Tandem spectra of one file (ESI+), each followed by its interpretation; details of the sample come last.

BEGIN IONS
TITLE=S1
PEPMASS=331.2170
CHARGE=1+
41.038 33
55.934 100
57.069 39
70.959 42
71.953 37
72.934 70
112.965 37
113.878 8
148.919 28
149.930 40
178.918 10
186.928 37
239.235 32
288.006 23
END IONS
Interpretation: Fragments with one fitting formula: 57.069 C4H9+, 41.038 C3H5+. Retention 1437 s. CE 20.

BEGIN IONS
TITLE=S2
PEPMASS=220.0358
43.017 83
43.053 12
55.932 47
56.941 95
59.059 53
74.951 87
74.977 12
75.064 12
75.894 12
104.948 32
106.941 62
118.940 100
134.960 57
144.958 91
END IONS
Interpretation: Reads as inorganic or metal-containing ion. (p = 0.65). Retention 1439 s. CE 20.

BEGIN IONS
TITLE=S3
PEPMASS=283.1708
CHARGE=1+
43.053 39 C3H7+
45.033 98 C2H5O+
46.064 63
55.016 31
57.070 40 C4H9+
71.084 100 C5H11+
79.053 46 C6H7+
89.057 39
90.979 40
94.090 10
103.093 10
129.910 59
132.919 10
161.130 61
END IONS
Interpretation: Ion formula probably C12H27O7+. The call may need more than this one scan. (p = 0.53). Retention 1437 s. CE 20.
Structure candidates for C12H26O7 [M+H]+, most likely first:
Hexaethylene glycol, OCCOCCOCCOCCOCCOCCO (30%)
none of these (70%)

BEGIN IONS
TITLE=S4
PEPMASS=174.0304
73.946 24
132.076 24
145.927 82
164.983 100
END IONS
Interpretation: Reads as inorganic or metal-containing ion. (p = 0.65). Retention 1440 s. CE 20.

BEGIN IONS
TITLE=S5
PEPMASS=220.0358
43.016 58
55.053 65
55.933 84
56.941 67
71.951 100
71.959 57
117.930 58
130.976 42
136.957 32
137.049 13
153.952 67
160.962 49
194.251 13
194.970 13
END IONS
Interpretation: Reads as inorganic or metal-containing ion. (p = 0.65). Retention 1439 s. CE 20.

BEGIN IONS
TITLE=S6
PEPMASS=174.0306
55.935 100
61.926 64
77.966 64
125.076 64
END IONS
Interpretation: Reads as inorganic or metal-containing ion. (p = 0.65). Retention 1439 s. CE 20.

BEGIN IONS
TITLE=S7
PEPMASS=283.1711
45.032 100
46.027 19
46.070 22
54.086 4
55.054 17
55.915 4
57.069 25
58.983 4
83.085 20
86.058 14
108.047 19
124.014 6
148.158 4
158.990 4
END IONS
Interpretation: Fragments with one fitting formula: 86.058 C4H8NO+, 83.085 C6H11+, 57.069 C4H9+, 55.054 C4H7+, 45.032 C2H5O+. Retention 1441 s. CE 20.

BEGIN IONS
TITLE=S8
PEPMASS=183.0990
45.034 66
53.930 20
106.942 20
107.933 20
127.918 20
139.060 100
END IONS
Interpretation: Fragments with one fitting formula: 45.034 C2H5O+. Retention 1438 s. CE 20.

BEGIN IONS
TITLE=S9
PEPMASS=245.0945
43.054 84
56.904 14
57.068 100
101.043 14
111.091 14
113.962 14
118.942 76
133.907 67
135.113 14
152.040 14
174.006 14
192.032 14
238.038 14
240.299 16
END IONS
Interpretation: Fragments with one fitting formula: 57.068 C4H9+, 43.054 C3H7+. The spectrum may be mixed. Retention 1440 s. CE 20.

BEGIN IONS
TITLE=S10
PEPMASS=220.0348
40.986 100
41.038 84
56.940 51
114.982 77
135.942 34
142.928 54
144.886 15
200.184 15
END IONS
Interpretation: Reads as inorganic or metal-containing ion. (p = 0.65). Retention 1440 s. CE 20.

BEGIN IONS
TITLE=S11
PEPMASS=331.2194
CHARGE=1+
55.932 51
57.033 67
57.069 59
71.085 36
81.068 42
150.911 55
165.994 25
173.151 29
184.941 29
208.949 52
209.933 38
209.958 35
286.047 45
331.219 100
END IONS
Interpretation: Fragments with one fitting formula: 71.085 C5H11+, 57.069 C4H9+, 57.033 C3H5O+. Retention 1438 s. CE 20.

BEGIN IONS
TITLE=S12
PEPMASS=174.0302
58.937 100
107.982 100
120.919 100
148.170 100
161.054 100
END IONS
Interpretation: Reads as inorganic or metal-containing ion. (p = 0.65). Retention 1438 s. CE 20.

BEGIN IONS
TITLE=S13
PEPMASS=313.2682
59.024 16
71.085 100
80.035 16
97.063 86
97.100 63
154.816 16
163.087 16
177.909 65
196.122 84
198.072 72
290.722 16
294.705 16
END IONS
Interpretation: Fragments with one fitting formula: 97.100 C7H13+, 71.085 C5H11+. Retention 1438 s. CE 20.

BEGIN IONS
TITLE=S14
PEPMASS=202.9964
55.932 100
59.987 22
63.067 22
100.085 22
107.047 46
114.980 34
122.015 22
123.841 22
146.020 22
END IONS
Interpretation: Reads as inorganic or metal-containing ion. This scan alone may not settle the call. (p = 0.78). Retention 1440 s. CE 20.

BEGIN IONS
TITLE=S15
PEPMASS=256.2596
45.032 31 C2H5O+
48.991 6
53.038 26 C4H5+
57.068 100 C4H9+
61.075 6
69.070 40 C5H9+
116.143 6 C7H18N+
123.017 6
151.967 6
248.079 6
END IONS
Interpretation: Ion formula probably C16H34NO+. (p = 0.69). Retention 1439 s. CE 20.

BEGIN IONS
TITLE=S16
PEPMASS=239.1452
45.033 100 C2H5O+
46.035 11
55.934 6
76.916 2
80.937 2
89.055 15
134.136 2
145.026 13
161.092 12
END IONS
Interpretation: Likely formula C10H22O6 ([M+H]+, ion C10H23O6+). This scan alone may not settle the call. (p = 0.92). Retention 1439 s. CE 20.
Structure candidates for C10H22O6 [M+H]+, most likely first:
pentaethylene glycol, OCCOCCOCCOCCOCCO (27%)
none of these (73%)

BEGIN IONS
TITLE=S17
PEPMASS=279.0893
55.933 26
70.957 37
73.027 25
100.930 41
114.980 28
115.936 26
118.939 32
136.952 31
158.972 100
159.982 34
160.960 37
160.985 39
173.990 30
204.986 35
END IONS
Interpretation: Fragments with one fitting formula: 73.027 C3H5O2+. The spectrum may be mixed. Retention 1439 s. CE 20.

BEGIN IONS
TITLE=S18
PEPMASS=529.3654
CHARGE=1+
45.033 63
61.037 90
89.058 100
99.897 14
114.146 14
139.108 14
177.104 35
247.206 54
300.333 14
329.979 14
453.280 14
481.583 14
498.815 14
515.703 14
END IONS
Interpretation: Fragments with one fitting formula: 89.058 C4H9O2+, 45.033 C2H5O+. Often a marker: 89.058 (polyethylene glycol unit); isomers are possible. Retention 1439 s. CE 20.

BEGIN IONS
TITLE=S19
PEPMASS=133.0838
51.021 100 C4H3+ (loss of C2H10O3)
55.933 67
108.103 12
128.834 12
END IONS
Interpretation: Ion formula probably C6H13O3+. This scan alone may not settle the call. (p = 0.86). Retention 1439 s. CE 20.
Structure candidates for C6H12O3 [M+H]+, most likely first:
2-Ethoxyethyl acetate, CCOCCOC(C)=O (21%)
Paraldehyde, CC1OC(C)OC(C)O1 (3%)
none of these (76%)

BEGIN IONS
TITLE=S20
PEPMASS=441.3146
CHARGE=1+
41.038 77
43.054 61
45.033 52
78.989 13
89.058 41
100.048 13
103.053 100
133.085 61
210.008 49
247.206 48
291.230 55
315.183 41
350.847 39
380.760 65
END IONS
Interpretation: Fragments with one fitting formula: 100.048 C3H6N3O+, 89.058 C4H9O2+, 45.033 C2H5O+, 43.054 C3H7+, 41.038 C3H5+. Often a marker: 89.058 (polyethylene glycol unit); isomers are possible. Retention 1438 s. CE 20.

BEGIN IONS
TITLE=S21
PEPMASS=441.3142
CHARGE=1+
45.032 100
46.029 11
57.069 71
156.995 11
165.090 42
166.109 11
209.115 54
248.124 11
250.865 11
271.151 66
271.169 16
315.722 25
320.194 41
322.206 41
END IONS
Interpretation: Fragments with one fitting formula: 57.069 C4H9+, 45.032 C2H5O+. Retention 1437 s. CE 20.

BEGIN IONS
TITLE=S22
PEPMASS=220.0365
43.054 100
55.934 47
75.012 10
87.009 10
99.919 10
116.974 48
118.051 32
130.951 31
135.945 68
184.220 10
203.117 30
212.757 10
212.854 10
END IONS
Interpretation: Reads as inorganic or metal-containing ion. This scan alone may not settle the call. (p = 0.78). Retention 1437 s. CE 20.

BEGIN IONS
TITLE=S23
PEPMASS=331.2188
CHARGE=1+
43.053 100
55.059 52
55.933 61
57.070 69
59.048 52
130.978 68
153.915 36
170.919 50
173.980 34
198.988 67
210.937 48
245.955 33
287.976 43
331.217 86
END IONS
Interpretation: Fragments with one fitting formula: 59.048 C3H7O+, 57.070 C4H9+, 43.053 C3H7+. Retention 1438 s. CE 20.

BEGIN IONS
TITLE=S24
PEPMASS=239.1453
43.925 5
45.033 100 C2H5O+
57.069 33 C4H9+
61.040 22
92.113 5
118.048 5
171.873 5
177.961 38
END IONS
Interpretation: Likely formula C10H22O6 ([M+H]+, ion C10H23O6+). This scan alone may not settle the call. (p = 0.92). Retention 1438 s. CE 20.
Structure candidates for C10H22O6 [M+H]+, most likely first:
pentaethylene glycol, OCCOCCOCCOCCOCCO (27%)
none of these (73%)

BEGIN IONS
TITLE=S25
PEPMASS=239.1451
45.033 100 C2H5O+
53.038 20 C4H5+
55.952 3
71.077 3
89.058 21 C4H9O2+
116.962 15
143.904 3
146.972 10
152.921 3
153.952 14
163.955 9
177.071 3
194.111 3
221.011 3
END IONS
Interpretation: Likely formula C10H22O6 ([M+H]+, ion C10H23O6+). This scan alone may not settle the call. (p = 0.92). Retention 1438 s. CE 20.
Structure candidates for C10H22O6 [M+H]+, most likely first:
pentaethylene glycol, OCCOCCOCCOCCOCCO (27%)
none of these (73%)

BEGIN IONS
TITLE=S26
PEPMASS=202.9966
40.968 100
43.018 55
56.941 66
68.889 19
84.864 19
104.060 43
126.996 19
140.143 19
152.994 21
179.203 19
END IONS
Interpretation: Reads as inorganic or metal-containing ion. This scan alone may not settle the call. (p = 0.78). Retention 1440 s. CE 20.

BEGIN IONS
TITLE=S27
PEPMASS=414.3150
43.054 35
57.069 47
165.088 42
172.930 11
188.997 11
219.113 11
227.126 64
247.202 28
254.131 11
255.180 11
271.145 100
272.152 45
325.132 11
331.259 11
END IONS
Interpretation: Fragments with one fitting formula: 57.069 C4H9+, 43.054 C3H7+. Retention 1440 s. CE 20.

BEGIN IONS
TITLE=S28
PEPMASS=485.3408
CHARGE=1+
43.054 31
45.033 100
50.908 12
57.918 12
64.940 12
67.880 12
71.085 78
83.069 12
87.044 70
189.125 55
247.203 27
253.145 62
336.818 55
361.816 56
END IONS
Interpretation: Fragments with one fitting formula: 87.044 C4H7O2+, 71.085 C5H11+, 45.033 C2H5O+, 43.054 C3H7+. Retention 1441 s. CE 20.

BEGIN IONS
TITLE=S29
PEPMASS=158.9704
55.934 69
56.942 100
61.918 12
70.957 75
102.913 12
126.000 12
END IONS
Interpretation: Probably not a sample metabolite as such: iron adduct ion, FeC4H7O3+. (p = 0.92). Retention 1440 s. CE 20.

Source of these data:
Source: Homo sapiens
Mass spectrometer: Bruker TIMS tof MS
Study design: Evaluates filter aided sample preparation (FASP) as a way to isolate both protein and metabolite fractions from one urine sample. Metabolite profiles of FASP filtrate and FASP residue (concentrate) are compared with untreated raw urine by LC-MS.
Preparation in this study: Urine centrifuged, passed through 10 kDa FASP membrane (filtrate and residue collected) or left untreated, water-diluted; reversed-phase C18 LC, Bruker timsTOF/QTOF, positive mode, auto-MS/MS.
Extract: untreated raw urine
Material: urine
Run details: sample source: Urine; chromatography: Reversed phase; Bruker Intensity Solo 1.8 C18-2 (2.1 × 100 mm 1.8 μm 90 Å)
Dataset: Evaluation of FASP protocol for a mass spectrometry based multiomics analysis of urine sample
